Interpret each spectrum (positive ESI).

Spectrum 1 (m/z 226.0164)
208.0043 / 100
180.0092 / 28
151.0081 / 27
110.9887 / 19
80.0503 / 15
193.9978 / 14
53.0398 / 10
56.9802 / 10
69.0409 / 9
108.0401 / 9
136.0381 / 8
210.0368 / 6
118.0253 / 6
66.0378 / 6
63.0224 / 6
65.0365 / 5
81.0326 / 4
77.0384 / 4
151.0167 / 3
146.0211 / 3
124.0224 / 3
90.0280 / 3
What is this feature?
Tentative composition C9H8NO4S+. This scan alone may not settle the call. tR 7.2 min.

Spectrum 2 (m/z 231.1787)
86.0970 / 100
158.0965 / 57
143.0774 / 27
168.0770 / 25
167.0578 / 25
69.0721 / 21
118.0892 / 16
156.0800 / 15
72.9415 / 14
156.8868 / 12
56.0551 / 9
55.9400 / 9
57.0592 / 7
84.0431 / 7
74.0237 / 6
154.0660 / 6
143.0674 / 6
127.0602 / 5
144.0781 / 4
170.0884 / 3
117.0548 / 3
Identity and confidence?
No annotation. tR 7.3 min.

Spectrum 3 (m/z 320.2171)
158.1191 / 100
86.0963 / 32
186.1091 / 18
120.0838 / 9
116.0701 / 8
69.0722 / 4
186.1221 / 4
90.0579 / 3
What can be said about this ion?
Small ions: 116.0701 C5H10NO2+, 86.0963 C5H12N+. tR 7.3 min.

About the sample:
Source given for the study: vinegar
Acquired on: Agilent 5977B,  TripleTOF5600
Sample: material: commercial vinegar
Title: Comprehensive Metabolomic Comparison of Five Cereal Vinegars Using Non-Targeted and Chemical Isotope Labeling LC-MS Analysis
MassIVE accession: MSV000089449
